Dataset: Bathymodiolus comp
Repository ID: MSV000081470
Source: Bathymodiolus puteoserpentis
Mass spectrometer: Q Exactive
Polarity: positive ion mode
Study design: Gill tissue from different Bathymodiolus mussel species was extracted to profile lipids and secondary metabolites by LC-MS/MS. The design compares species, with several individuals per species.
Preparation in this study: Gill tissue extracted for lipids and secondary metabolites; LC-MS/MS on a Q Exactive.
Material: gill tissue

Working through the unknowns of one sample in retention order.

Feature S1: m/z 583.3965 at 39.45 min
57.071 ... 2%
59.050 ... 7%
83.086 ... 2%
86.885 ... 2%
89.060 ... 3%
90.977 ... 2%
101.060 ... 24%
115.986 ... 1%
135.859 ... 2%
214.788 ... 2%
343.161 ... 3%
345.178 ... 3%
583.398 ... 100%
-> By mass alone: 101.060 C5H9O2+, 89.060 C4H9O2+, 83.086 C6H11+, 59.050 C3H7O+.

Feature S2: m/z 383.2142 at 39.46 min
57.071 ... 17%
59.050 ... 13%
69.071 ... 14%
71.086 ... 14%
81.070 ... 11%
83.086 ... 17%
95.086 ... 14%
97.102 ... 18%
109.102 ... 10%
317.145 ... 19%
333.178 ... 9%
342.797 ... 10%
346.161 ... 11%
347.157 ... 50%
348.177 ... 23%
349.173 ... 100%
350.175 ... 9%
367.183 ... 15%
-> By mass alone: 109.102 C8H13+, 97.102 C7H13+, 95.086 C7H11+, 83.086 C6H11+, 81.070 C6H9+, 71.086 C5H11+, 69.071 C5H9+.

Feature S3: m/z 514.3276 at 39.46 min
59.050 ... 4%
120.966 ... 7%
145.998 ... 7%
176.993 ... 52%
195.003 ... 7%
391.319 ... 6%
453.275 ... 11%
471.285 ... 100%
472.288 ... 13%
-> Likely the lipid LPE O-20:2 (C25H50NO6P, [M+Na]+).
Peaks:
- 145.998 = C2H6NNaO3P+
- 176.993 = C3H7NaO5P+
- 195.003 = C3H9NaO6P+
- 391.319 = C23H44NaO3+ (C2H6NO3P lost)
- 453.275 = C23H43NaO5P+ (C2H7NO lost)
- 471.285 = C23H45NaO6P+ (C2H5N lost)

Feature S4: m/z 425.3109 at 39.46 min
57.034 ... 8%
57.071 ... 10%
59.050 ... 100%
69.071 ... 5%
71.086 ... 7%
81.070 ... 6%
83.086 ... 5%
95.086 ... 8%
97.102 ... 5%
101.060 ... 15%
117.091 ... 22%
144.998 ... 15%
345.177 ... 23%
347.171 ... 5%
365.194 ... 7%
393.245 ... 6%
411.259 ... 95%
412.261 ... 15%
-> Likely PPG (7), CC(O)COC(C)COC(C)COC(C)COC(C)COC(C)COC(C)CO or a close isomer (C21H44O8, [M+H]+).
Peaks:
- 57.034 = C3H5O+
- 57.071 = C4H9+
- 59.050 = C3H7O+
- 69.071 = C5H9+
- 71.086 = C5H11+
- 81.070 = C6H9+
- 83.086 = C6H11+
- 95.086 = C7H11+
- 97.102 = C7H13+
- 101.060 = C5H9O2+
- 117.091 = C6H13O2+
- 144.998 = CH5O8+
Ranked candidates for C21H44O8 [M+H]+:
- PPG (7), CC(O)COC(C)COC(C)COC(C)COC(C)COC(C)COC(C)CO (0.33)
- CC(O)COCC(C)OCC(C)OCC(C)OCC(C)OCC(C)OCC(C)O (0.06)
- not listed (0.61)

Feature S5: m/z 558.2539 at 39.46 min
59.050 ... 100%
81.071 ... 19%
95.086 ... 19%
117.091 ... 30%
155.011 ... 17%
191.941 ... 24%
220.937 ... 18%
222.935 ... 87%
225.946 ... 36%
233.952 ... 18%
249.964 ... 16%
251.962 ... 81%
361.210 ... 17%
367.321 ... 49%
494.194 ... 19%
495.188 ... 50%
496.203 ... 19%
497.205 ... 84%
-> By mass alone: 117.091 C6H13O2+, 95.086 C7H11+, 81.071 C6H9+.

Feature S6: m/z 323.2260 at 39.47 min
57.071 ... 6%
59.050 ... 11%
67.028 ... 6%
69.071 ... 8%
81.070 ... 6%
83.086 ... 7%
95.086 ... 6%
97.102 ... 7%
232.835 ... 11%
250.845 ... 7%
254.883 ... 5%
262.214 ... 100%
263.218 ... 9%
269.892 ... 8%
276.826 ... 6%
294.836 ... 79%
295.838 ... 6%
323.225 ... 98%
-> By mass alone: 97.102 C7H13+, 95.086 C7H11+, 83.086 C6H11+, 81.070 C6H9+, 69.071 C5H9+, 57.071 C4H9+.

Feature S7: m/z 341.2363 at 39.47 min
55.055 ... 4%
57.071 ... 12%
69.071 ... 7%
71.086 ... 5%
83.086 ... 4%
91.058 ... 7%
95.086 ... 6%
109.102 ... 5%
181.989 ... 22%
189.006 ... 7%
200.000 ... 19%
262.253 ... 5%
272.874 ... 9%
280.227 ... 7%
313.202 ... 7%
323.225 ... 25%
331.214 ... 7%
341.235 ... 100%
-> By mass alone: 109.102 C8H13+, 95.086 C7H11+, 83.086 C6H11+, 71.086 C5H11+, 69.071 C5H9+, 55.055 C4H7+.

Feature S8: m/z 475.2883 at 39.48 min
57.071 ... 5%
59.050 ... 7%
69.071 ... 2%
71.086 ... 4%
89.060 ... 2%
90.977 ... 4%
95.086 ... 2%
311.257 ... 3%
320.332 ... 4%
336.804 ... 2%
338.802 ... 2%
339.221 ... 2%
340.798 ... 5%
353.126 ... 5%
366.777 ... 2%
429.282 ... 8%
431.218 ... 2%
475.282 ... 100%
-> By mass alone: 95.086 C7H11+, 89.060 C4H9O2+, 71.086 C5H11+, 69.071 C5H9+, 57.071 C4H9+.
